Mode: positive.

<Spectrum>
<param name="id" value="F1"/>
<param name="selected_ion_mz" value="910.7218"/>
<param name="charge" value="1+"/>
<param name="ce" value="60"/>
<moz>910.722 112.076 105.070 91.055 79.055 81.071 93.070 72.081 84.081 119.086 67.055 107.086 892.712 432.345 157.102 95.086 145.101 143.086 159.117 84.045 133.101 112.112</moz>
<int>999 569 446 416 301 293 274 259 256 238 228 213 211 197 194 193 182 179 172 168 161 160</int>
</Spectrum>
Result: Low-mass fragments fit 157.102 C12H13+, 143.086 C11H11+, 119.086 C9H11+, 112.112 C7H14N+, 112.076 C6H10NO+, 107.086 C8H11+, 105.070 C8H9+, 95.086 C7H11+, 93.070 C7H9+, 91.055 C7H7+, 84.081 C5H10N+, 84.045 C4H6NO+, 81.071 C6H9+, 79.055 C6H7+, 72.081 C4H10N+. Commonly read as 91.055 (benzyl or tropylium), 84.081 (lysine or pipecolate immonium), 84.045 (glutamate or glutamine fragment), though other structures fit. Observed at 4.5 min.

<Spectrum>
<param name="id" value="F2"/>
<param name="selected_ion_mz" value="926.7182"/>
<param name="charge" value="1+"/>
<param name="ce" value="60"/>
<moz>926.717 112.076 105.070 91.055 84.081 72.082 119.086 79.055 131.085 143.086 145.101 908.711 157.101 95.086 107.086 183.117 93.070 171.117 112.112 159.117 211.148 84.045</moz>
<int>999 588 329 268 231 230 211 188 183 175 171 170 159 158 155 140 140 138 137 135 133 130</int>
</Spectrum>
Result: Precursor loses H2O to 908.711. Low-mass fragments fit 119.086 C9H11+, 112.112 C7H14N+, 112.076 C6H10NO+, 107.086 C8H11+, 105.070 C8H9+, 95.086 C7H11+, 93.070 C7H9+, 91.055 C7H7+, 84.081 C5H10N+, 84.045 C4H6NO+, 79.055 C6H7+. Commonly read as 91.055 (benzyl or tropylium), 84.081 (lysine or pipecolate immonium), 84.045 (glutamate or glutamine fragment), though other structures fit. Observed at 4.6 min.

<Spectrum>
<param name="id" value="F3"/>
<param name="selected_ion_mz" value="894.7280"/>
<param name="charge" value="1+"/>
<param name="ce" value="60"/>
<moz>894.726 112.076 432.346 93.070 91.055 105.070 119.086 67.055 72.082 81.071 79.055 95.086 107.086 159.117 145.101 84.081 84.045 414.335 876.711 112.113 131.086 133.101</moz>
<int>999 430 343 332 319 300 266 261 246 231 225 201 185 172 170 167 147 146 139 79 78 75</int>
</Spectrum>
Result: Low-mass fragments fit 119.086 C9H11+, 112.113 C7H14N+, 112.076 C6H10NO+, 107.086 C8H11+, 105.070 C8H9+, 95.086 C7H11+, 93.070 C7H9+, 91.055 C7H7+, 84.081 C5H10N+, 84.045 C4H6NO+, 81.071 C6H9+, 79.055 C6H7+, 72.082 C4H10N+. Commonly read as 91.055 (benzyl or tropylium), 84.081 (lysine or pipecolate immonium), 84.045 (glutamate or glutamine fragment), though other structures fit. Observed at 5.1 min.

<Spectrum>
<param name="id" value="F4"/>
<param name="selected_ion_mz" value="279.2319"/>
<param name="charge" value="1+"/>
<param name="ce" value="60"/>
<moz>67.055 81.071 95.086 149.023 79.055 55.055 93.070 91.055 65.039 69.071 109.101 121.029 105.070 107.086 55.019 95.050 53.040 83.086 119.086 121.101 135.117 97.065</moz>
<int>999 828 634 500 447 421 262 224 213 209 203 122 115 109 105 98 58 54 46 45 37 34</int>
<annotation>"C5H7+" "C6H9+" "C7H11+" "" "C6H7+" "C4H7+" "C7H9+" "C7H7+" "C5H5+" "C5H9+" "C8H13+" "" "C8H9+" "C8H11+" "C3H3O+" "C6H7O+" "C4H5+" "C6H11+" "C9H11+" "C9H13+" "" ""</annotation>
</Spectrum>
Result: Tentatively the lipid FA 18:2;O (C18H32O3, [M+H-H2O]+). Observed at 5.2 min.

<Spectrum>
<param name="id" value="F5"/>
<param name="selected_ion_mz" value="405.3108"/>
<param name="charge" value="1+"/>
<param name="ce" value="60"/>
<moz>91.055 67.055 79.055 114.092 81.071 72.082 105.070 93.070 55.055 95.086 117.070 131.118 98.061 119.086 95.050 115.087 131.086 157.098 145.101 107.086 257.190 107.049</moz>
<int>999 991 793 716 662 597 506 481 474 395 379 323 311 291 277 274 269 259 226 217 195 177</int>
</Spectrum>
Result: Low-mass fragments fit 157.098 C7H13N2O2+, 131.118 C6H15N2O+, 119.086 C9H11+, 117.070 C9H9+, 115.087 C5H11N2O+, 114.092 C6H12NO+, 107.086 C8H11+, 107.049 C7H7O+, 105.070 C8H9+, 98.061 C5H8NO+, 95.086 C7H11+, 95.050 C6H7O+, 93.070 C7H9+, 91.055 C7H7+, 81.071 C6H9+, 79.055 C6H7+, 72.082 C4H10N+. Commonly read as 91.055 (benzyl or tropylium), though other structures fit. Observed at 5.2 min.

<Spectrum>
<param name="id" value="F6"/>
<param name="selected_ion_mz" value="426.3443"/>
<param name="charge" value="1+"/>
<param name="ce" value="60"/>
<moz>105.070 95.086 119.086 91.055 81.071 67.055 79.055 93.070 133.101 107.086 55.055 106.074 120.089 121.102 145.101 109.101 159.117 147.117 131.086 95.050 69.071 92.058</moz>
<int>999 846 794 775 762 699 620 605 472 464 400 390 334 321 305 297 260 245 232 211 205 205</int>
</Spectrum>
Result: Ion formula C29H45O2+; adduct and structure open. What was isolated is the M+1 isotope of that ion. Observed at 5.2 min.

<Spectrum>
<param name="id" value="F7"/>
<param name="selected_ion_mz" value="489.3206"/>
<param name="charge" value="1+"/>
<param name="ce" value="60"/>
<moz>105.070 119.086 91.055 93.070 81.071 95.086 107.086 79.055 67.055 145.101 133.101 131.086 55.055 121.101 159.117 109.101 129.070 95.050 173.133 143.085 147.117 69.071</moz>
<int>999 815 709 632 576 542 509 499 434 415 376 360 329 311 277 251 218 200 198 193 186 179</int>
<annotation>"C8H9+" "C9H11+" "C7H7+" "C7H9+" "C6H9+" "C7H11+" "C8H11+" "C6H7+" "C5H7+" "C11H13+" "C10H13+" "C10H11+" "C4H7+" "C9H13+" "C12H15+" "C8H13+" "C10H9+" "C6H7O+" "C13H17+" "" "C11H15+" "C5H9+"</annotation>
</Spectrum>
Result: [M+H]+ of C29H44O6; a weak lead is CC1(C)CCC2(C(=O)O)CCC3=C(CCC4C3(C)CCC3C4(C)CC(O)C(O)C3(C)C(=O)O)C2C1 or something close to it. Observed at 5.3 min.
Possible structures for C29H44O6 [M+H]+ (probability): CC1(C)CCC2(C(=O)O)CCC3=C(CCC4C3(C)CCC3C4(C)CC(O)C(O)C3(C)C(=O)O)C2C1, p=34%; none of these, p=66%

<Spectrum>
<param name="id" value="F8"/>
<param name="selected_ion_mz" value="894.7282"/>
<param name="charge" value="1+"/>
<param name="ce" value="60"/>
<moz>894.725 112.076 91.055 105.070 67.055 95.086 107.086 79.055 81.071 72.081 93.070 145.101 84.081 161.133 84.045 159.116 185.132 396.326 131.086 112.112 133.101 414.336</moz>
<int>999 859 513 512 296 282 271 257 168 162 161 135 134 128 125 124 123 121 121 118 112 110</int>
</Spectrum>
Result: Low-mass fragments fit 112.076 C6H10NO+, 107.086 C8H11+, 105.070 C8H9+, 95.086 C7H11+, 93.070 C7H9+, 91.055 C7H7+, 84.081 C5H10N+, 84.045 C4H6NO+, 81.071 C6H9+, 79.055 C6H7+, 72.081 C4H10N+. Commonly read as 91.055 (benzyl or tropylium), 84.081 (lysine or pipecolate immonium), though other structures fit. Observed at 6.3 min.

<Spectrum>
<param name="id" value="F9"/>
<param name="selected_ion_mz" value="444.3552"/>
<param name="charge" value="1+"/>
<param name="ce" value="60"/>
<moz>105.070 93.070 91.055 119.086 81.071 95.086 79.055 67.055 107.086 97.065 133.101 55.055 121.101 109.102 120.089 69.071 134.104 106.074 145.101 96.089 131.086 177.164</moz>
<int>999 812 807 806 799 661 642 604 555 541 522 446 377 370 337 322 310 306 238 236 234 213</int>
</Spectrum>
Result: Ion formula C29H47O3+; adduct and structure open. What was isolated is the M+1 isotope of that ion. Observed at 6.7 min.

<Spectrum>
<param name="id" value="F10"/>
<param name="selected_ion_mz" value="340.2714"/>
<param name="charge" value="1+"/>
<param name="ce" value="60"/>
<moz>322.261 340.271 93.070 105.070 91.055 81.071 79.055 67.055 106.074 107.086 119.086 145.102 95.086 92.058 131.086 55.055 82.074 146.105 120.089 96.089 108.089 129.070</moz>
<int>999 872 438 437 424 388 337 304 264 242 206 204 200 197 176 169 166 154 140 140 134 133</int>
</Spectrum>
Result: Ion formula C24H35O+; adduct and structure open. What was isolated is the M+1 isotope of that ion. Observed at 7.3 min.

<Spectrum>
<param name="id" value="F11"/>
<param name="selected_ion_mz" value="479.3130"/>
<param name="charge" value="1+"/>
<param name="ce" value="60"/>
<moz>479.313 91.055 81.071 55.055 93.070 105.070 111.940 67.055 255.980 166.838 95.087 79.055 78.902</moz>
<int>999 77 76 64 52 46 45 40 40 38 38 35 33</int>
<annotation>"precursor" "C7H7+" "C6H9+" "C4H7+" "C7H9+" "C8H9+" "" "C5H7+" "" "" "C7H11+" "C6H7+" ""</annotation>
</Spectrum>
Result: Ion formula probably C29H44NaO4+. Another ion of the same compound would help confirm this. Observed at 7.4 min.

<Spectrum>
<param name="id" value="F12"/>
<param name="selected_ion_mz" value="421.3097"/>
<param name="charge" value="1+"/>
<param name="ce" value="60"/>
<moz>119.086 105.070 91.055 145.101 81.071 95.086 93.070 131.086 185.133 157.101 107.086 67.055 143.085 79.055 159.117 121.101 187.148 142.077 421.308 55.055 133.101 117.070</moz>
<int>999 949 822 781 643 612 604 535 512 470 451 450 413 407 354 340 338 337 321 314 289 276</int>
<annotation>"C9H11+" "C8H9+" "C7H7+" "C11H13+" "C6H9+" "C7H11+" "C7H9+" "C10H11+" "C14H17+" "C12H13+" "C8H11+" "C5H7+" "C11H11+" "C6H7+" "C12H15+" "C9H13+" "" "C11H10+•" "precursor" "C4H7+" "C10H13+" "C9H9+"</annotation>
</Spectrum>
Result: Ion formula probably C29H41O2+. Observed at 7.5 min.

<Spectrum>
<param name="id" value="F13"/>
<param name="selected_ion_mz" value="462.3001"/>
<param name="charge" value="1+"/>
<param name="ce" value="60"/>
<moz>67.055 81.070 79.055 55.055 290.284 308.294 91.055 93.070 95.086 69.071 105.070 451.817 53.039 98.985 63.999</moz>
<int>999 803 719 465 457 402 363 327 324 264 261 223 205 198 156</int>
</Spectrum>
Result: Formula candidates: C30H40NO3+ 0.79. The first would be C30H39NO3 as [M+H]+. Under C30H40NO3+: fragment formulas: 105.070 C8H9+, 95.086 C7H11+, 93.070 C7H9+, 91.055 C7H7+, 81.070 C6H9+, 79.055 C6H7+, 69.071 C5H9+, 67.055 C5H7+, 55.055 C4H7+, 53.039 C4H5+. Observed at 7.6 min.

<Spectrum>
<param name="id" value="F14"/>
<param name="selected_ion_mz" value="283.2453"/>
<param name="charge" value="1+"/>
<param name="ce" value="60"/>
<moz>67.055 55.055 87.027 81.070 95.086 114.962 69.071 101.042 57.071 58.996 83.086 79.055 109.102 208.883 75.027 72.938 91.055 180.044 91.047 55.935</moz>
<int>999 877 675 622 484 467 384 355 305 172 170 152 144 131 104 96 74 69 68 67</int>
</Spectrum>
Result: Low-mass fragments fit 109.102 C8H13+, 95.086 C7H11+, 83.086 C6H11+, 81.070 C6H9+, 79.055 C6H7+. Observed at 7.8 min.

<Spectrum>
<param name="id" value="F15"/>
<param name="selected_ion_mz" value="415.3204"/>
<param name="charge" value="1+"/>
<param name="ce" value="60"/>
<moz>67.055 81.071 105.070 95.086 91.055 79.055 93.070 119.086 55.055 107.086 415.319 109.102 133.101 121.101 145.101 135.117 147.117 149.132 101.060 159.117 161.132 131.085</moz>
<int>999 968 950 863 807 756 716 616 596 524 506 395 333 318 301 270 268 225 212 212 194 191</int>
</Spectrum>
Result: Low-mass fragments fit 121.101 C9H13+, 119.086 C9H11+, 109.102 C8H13+, 107.086 C8H11+, 105.070 C8H9+, 101.060 C5H9O2+, 95.086 C7H11+, 93.070 C7H9+, 91.055 C7H7+, 81.071 C6H9+, 79.055 C6H7+. Commonly read as 91.055 (benzyl or tropylium), though other structures fit. Observed at 8.0 min.

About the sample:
Organism or sample type: Rattus norvegicus
Acquired on: Thermo Q Exactive Orbitrap
Preparation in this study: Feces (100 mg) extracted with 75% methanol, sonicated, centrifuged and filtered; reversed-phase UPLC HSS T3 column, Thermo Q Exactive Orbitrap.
Treatment: Rhododendron molle extract
Material: feces
Health: CCl4-induced liver fibrosis
Time: 2 weeks
Dose: 0.315 g/kg body weight
Project: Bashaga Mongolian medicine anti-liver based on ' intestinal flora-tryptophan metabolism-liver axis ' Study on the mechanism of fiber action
